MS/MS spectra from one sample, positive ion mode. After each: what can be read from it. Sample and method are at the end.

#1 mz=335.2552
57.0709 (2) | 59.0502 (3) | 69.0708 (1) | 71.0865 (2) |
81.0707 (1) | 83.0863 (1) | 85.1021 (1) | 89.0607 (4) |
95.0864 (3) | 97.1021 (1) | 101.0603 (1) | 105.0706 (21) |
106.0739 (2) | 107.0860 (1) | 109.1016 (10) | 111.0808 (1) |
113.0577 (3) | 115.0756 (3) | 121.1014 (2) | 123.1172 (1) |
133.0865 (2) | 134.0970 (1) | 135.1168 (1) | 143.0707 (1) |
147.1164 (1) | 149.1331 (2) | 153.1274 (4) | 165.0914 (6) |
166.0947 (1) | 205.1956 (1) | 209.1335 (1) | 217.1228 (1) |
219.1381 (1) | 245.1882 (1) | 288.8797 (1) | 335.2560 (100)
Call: Tentative formulas, best first: C19H36NaO3+ 0.13. Small ions: 133.0865 C6H13O3+, 121.1014 C9H13+, 115.0756 C6H11O2+, 109.1016 C8H13+, 105.0706 C8H9+, 95.0864 C7H11+, 89.0607 C4H9O2+. Retention 851 s.

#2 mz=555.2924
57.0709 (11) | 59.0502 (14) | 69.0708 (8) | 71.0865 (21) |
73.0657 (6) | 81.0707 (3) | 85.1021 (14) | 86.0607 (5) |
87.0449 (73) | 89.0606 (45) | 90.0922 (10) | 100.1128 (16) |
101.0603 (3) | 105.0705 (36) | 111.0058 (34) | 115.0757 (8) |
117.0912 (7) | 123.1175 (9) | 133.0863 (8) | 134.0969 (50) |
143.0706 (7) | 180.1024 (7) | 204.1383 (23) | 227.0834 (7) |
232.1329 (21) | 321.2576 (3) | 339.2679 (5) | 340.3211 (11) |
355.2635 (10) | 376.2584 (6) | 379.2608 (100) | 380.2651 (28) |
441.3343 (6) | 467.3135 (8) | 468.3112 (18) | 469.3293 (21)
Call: Ion formula probably C30H44NaO8+. This ion alone may not settle the call. Retention 865 s.
Peak assignments: m/z 57.0709 C4H9+ | m/z 59.0502 C3H7O+ | m/z 69.0708 C5H9+ | m/z 71.0865 C5H11+ | m/z 73.0657 C4H9O+ | m/z 85.1021 C6H13+ | m/z 87.0449 C4H7O2+ | m/z 105.0705 C8H9+ | m/z 111.0058 C3H4NaO3+ | m/z 115.0757 C6H11O2+ | m/z 117.0912 C6H13O2+ | m/z 123.1175 C9H15+ | m/z 379.2608 C24H36NaO2+ loss of C6H8O6 | m/z 467.3135 C28H44NaO4+ loss of C2O4

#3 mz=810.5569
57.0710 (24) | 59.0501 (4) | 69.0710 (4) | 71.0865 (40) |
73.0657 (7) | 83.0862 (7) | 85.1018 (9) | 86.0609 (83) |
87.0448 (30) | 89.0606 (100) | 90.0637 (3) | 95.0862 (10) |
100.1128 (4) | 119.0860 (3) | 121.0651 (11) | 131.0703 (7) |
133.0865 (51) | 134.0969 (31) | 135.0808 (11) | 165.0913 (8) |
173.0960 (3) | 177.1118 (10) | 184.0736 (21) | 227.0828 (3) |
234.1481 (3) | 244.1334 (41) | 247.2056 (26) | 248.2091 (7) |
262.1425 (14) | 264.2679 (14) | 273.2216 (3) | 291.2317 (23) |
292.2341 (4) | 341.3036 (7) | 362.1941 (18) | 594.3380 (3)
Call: Small ions: 135.0808 C9H11O+, 134.0969 C9H12N+, 133.0865 C6H13O3+, 121.0651 C8H9O+, 95.0862 C7H11+, 89.0606 C4H9O2+, 87.0448 C4H7O2+, 86.0609 C4H8NO+, 85.1018 C6H13+, 83.0862 C6H11+, 73.0657 C4H9O+. Retention 863 s.

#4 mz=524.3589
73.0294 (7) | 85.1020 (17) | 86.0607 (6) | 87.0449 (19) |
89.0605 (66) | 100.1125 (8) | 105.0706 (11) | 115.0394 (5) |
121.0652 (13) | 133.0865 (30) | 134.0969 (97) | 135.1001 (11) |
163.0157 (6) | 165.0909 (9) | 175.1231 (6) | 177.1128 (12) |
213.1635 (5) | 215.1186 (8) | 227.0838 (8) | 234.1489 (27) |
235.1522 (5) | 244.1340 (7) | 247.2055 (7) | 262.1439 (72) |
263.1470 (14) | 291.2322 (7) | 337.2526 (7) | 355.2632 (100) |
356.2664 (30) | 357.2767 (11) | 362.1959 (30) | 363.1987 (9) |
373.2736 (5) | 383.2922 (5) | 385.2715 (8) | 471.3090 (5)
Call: Small ions: 134.0969 C9H12N+, 133.0865 C6H13O3+, 121.0652 C8H9O+, 105.0706 C8H9+, 100.1125 C6H14N+, 89.0605 C4H9O2+, 87.0449 C4H7O2+, 86.0607 C4H8NO+, 85.1020 C6H13+. Retention 856 s.

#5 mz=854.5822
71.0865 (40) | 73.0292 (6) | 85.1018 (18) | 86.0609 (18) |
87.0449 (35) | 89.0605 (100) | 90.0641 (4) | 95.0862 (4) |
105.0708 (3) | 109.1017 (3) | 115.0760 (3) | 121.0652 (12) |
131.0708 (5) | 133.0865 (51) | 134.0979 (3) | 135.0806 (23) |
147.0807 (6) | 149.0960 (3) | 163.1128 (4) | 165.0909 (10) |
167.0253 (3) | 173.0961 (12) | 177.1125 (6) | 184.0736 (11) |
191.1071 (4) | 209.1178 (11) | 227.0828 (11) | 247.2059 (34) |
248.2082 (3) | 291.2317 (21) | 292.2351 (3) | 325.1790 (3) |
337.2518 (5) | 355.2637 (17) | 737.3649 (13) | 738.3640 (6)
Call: Tentatively CCCCCCCCCc1ccc(OCCOCCOCCOCCOCCOCCOCCOCCOCCOCCOCCOCCOCCOCCO)cc1 or a related isomer (C43H80O15, [M+NH4]+). Retention 863 s.
Possible structures for C43H80O15 [M+NH4]+ (probability): CCCCCCCCCc1ccc(OCCOCCOCCOCCOCCOCCOCCOCCOCCOCCOCCOCCOCCOCCO)cc1 (33%) | CCC(C)CCC(CC)c1ccc(OCCOCCOCCOCCOCCOCCOCCOCCOCCOCCOCCOCCOCCOCCO)cc1 (6%) | CCCCCCC(C)(C)c1ccc(OCCOCCOCCOCCOCCOCCOCCOCCOCCOCCOCCOCCOCCOCCO)cc1 (4%) | none of these (57%)
Peak assignments: m/z 71.0865 C5H11+ | m/z 73.0292 C3H5O2+ | m/z 85.1018 C6H13+ | m/z 87.0449 C4H7O2+ | m/z 89.0605 C4H9O2+ | m/z 95.0862 C7H11+ | m/z 121.0652 C8H9O+ | m/z 131.0708 C6H11O3+ | m/z 133.0865 C6H13O3+ | m/z 135.0806 C9H11O+ | m/z 147.0807 C10H11O+ | m/z 165.0909 C10H13O2+ | m/z 173.0961 C12H13O+ | m/z 177.1125 C8H17O4+ | m/z 184.0736 C9H12O4+• | m/z 209.1178 C12H17O3+ | m/z 247.2059 C17H27O+ | m/z 291.2317 C19H31O2+ | m/z 355.2637 C24H35O2+

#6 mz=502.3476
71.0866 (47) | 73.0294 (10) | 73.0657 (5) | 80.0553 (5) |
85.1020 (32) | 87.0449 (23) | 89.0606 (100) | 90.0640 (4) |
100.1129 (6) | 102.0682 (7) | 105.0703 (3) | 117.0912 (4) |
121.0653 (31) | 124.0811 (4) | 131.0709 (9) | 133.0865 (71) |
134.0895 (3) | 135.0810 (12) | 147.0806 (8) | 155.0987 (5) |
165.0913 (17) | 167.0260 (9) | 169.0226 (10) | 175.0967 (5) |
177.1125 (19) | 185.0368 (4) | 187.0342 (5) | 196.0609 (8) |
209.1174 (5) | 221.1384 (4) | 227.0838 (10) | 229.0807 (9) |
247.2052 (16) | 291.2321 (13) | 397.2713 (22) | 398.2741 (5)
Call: Small ions: 135.0810 C9H11O+, 133.0865 C6H13O3+, 131.0709 C6H11O3+, 121.0653 C8H9O+, 100.1129 C6H14N+, 89.0606 C4H9O2+, 87.0449 C4H7O2+, 85.1020 C6H13+. Retention 850 s.

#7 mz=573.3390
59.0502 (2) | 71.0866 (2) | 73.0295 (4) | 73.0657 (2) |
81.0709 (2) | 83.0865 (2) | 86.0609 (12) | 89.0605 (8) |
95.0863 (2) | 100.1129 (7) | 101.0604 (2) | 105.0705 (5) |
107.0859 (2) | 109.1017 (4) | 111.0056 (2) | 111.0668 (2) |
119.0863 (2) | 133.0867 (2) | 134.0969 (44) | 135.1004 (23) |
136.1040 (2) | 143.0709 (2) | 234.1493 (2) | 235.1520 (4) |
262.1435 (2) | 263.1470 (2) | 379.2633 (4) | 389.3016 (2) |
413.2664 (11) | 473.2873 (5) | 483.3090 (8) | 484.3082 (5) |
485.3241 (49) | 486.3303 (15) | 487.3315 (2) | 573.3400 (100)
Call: Small ions: 134.0969 C9H12N+, 109.1017 C8H13+, 105.0705 C8H9+, 100.1129 C6H14N+, 89.0605 C4H9O2+, 86.0609 C4H8NO+. Retention 850 s.

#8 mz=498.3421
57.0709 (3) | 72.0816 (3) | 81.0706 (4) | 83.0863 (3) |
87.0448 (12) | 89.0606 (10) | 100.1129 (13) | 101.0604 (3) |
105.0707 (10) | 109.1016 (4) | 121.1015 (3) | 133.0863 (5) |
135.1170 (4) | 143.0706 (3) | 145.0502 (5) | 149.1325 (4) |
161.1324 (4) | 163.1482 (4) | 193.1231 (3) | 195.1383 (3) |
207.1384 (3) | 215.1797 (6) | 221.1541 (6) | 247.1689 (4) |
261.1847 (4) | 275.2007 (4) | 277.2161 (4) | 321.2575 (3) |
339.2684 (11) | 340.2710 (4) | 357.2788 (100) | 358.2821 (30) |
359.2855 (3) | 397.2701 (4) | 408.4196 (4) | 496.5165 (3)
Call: C27H48NO7+; most likely C27H44O7 as [M+NH4]+. No structure assigned. Class: Steroids and steroid derivatives. Retention 865 s.
Peak assignments: m/z 87.0448 C4H7O2+ | m/z 105.0707 C8H9+ | m/z 109.1016 C8H13+ | m/z 145.0502 C6H9O4+ | m/z 215.1797 C16H23+ | m/z 221.1541 C14H21O2+ | m/z 261.1847 C17H25O2+ | m/z 275.2007 C18H27O2+ | m/z 339.2684 C24H35O+ loss of C3H13NO6 | m/z 357.2788 C24H37O2+ loss of C3H11NO5

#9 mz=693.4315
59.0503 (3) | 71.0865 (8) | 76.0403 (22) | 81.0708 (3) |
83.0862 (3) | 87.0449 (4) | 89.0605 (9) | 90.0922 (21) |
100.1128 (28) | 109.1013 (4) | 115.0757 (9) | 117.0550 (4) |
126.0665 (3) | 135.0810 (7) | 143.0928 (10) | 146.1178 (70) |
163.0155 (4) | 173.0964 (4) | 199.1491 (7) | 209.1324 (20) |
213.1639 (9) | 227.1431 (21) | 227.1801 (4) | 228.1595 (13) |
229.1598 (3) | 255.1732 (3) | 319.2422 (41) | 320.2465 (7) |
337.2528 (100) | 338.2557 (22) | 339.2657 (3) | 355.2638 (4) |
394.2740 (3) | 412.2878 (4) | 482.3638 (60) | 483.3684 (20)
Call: Tentative formulas, best first: C37H61N2O10+ 0.26. Small ions: 146.1178 C7H16NO2+, 143.0928 C5H11N4O+, 135.0810 C9H11O+, 115.0757 C6H11O2+, 100.1128 C6H14N+, 90.0922 C4H12NO+, 89.0605 C4H9O2+, 76.0403 C2H6NO2+, 71.0865 C5H11+. Retention 865 s.

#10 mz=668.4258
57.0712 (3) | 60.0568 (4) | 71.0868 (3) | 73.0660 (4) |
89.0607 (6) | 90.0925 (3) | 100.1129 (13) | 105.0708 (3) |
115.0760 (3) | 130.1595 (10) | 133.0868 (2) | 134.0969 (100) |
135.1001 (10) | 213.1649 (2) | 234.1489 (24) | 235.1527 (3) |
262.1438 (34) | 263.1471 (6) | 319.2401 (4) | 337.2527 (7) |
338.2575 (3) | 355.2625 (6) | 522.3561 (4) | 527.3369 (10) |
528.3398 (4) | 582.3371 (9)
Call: Small ions: 134.0969 C9H12N+, 130.1595 C8H20N+, 100.1129 C6H14N+, 89.0607 C4H9O2+. Retention 864 s.

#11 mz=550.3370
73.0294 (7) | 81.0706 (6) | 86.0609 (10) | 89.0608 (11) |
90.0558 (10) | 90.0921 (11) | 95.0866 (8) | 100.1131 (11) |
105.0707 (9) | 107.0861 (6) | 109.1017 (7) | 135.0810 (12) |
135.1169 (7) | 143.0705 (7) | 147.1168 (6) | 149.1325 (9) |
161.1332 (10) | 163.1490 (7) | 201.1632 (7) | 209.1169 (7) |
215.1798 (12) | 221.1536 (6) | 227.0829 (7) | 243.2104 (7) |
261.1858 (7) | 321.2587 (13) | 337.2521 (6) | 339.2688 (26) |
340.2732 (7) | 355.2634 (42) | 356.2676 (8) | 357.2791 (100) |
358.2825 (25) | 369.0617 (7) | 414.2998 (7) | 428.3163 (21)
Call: Ion formula probably C30H48NO8+. Retention 849 s.
Peak assignments: m/z 73.0294 C3H5O2+ | m/z 81.0706 C6H9+ | m/z 86.0609 C4H8NO+ | m/z 90.0558 C3H8NO2+ | m/z 90.0921 C4H12NO+ | m/z 95.0866 C7H11+ | m/z 100.1131 C6H14N+ | m/z 105.0707 C8H9+ | m/z 107.0861 C8H11+ | m/z 109.1017 C8H13+ | m/z 135.0810 C9H11O+ | m/z 135.1169 C10H15+ | m/z 147.1168 C11H15+ | m/z 149.1325 C11H17+ | m/z 161.1332 C12H17+ | m/z 163.1490 C12H19+ | m/z 215.1798 C16H23+ | m/z 221.1536 C14H21O2+ | m/z 261.1858 C17H25O2+ | m/z 321.2587 C24H33+ | m/z 339.2688 C24H35O+ | m/z 355.2634 C24H35O2+ loss of C6H13NO6 | m/z 357.2791 C24H37O2+ loss of C6H11NO6 | m/z 428.3163 C27H42NO3+ loss of C3H6O5

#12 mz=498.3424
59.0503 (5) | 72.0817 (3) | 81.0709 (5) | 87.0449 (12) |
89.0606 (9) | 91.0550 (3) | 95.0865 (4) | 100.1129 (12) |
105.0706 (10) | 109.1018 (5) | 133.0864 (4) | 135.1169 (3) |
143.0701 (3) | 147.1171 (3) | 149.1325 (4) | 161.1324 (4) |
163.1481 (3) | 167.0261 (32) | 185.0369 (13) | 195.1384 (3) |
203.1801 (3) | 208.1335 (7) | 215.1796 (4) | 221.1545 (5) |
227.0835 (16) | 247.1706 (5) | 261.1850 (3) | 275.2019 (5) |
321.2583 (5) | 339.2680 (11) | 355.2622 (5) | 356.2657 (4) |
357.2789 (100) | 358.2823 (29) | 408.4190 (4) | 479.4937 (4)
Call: C27H48NO7+; most likely C27H44O7 as [M+NH4]+. No structure assigned. Class: Steroids and steroid derivatives. Retention 850 s.
Peak assignments: m/z 59.0503 C3H7O+ | m/z 81.0709 C6H9+ | m/z 87.0449 C4H7O2+ | m/z 95.0865 C7H11+ | m/z 105.0706 C8H9+ | m/z 109.1018 C8H13+ | m/z 149.1325 C11H17+ | m/z 161.1324 C12H17+ | m/z 208.1335 C12H18NO2+ | m/z 215.1796 C16H23+ | m/z 221.1545 C14H21O2+ | m/z 247.1706 C16H23O2+ | m/z 275.2019 C18H27O2+ | m/z 321.2583 C24H33+ loss of C3H15NO7 | m/z 339.2680 C24H35O+ loss of C3H13NO6 | m/z 357.2789 C24H37O2+ loss of C3H11NO5

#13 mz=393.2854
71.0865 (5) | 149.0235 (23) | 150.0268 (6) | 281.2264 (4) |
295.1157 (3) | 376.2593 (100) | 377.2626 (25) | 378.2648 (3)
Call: Ion formula probably C21H37N4O3+. Retention 858 s.
Possible structures for C21H33N3O3 [M+NH4]+ (probability): CC(C)(C)C(=O)Nc1cc(NC(=O)C(C)(C)C)cc(NC(=O)C(C)(C)C)c1 (25%) | none of these (75%)
Peak assignments: m/z 71.0865 C5H11+ | m/z 149.0235 C8H5O3+ | m/z 376.2593 C21H34N3O3+ loss of NH3

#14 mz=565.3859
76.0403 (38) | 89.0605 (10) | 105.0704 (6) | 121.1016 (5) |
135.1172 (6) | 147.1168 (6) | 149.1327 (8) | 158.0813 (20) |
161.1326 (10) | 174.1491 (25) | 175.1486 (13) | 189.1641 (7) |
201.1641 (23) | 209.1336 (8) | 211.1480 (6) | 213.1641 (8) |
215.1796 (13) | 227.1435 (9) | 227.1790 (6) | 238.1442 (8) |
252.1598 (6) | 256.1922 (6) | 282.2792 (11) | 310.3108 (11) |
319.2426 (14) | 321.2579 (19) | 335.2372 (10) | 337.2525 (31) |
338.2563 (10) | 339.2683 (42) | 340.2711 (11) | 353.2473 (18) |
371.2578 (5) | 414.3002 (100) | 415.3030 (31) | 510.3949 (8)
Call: Small ions: 161.1326 C12H17+, 149.1327 C11H17+, 147.1168 C11H15+, 135.1172 C10H15+, 121.1016 C9H13+, 105.0704 C8H9+, 89.0605 C4H9O2+, 76.0403 C2H6NO2+. Retention 854 s.

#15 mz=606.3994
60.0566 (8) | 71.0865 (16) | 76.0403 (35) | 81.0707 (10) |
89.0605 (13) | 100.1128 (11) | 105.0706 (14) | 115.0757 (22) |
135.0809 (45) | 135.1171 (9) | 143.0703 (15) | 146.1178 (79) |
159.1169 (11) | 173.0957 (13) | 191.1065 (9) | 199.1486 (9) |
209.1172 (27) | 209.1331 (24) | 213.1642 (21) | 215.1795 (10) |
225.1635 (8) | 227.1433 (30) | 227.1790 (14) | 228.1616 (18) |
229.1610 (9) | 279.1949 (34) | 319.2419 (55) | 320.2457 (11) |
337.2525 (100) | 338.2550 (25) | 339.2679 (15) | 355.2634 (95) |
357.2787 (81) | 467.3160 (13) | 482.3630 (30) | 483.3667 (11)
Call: Ion formula probably C34H56NO8+. Retention 864 s.
Peak assignments: m/z 71.0865 C5H11+ | m/z 76.0403 C2H6NO2+ | m/z 81.0707 C6H9+ | m/z 100.1128 C6H14N+ | m/z 105.0706 C8H9+ | m/z 115.0757 C6H11O2+ | m/z 135.0809 C9H11O+ | m/z 135.1171 C10H15+ | m/z 146.1178 C7H16NO2+ | m/z 159.1169 C12H15+ | m/z 173.0957 C12H13O+ | m/z 191.1065 C12H15O2+ | m/z 199.1486 C15H19+ | m/z 209.1172 C12H17O3+ | m/z 209.1331 C16H17+ | m/z 213.1642 C16H21+ | m/z 215.1795 C16H23+ | m/z 227.1433 C16H19O+ | m/z 319.2419 C24H31+ | m/z 337.2525 C24H33O+ | m/z 339.2679 C24H35O+ | m/z 355.2634 C24H35O2+ | m/z 357.2787 C24H37O2+ | m/z 482.3630 C31H48NO3+ loss of C3H8O5

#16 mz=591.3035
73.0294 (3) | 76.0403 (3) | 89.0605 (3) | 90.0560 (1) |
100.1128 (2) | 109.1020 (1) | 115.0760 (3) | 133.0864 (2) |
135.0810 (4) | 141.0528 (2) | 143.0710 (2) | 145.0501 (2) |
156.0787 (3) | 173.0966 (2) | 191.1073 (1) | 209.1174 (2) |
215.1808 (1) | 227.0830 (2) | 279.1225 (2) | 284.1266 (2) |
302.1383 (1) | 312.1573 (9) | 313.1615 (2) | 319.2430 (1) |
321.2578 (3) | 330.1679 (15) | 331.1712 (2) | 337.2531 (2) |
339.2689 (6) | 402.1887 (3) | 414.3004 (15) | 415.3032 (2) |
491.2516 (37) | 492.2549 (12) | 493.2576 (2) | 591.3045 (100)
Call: C32H44N2NaO7+; most likely C32H44N2O7 as [M+Na]+. No structure assigned. Retention 851 s.
Peak assignments: m/z 73.0294 C3H5O2+ | m/z 76.0403 C2H6NO2+ | m/z 90.0560 C3H8NO2+ | m/z 100.1128 C6H14N+ | m/z 115.0760 C6H11O2+ | m/z 135.0810 C9H11O+ | m/z 141.0528 C5H10NaO3+ | m/z 145.0501 C6H9O4+ | m/z 156.0787 C9H11NNa+ | m/z 173.0966 C12H13O+ | m/z 209.1174 C12H17O3+ | m/z 284.1266 C15H19NNaO3+ | m/z 312.1573 C17H23NNaO3+ | m/z 330.1679 C17H25NNaO4+ | m/z 337.2531 C24H33O+ | m/z 339.2689 C24H35O+ | m/z 402.1887 C20H29NNaO6+ loss of C12H15NO | m/z 491.2516 C27H36N2NaO5+ loss of C5H8O2 | m/z 591.3045 C32H44N2NaO7+ (precursor)

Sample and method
Organism: Fusarium fujikuroi
MS platform: Q Exactive
Medium: high-nitrogen ICI medium (60 mM NH4NO3)
Material: culture extract
Treatment: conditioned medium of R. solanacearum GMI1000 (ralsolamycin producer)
Dataset: Fusarium
Keywords: Co-Culture 10% ICI 100% ICI
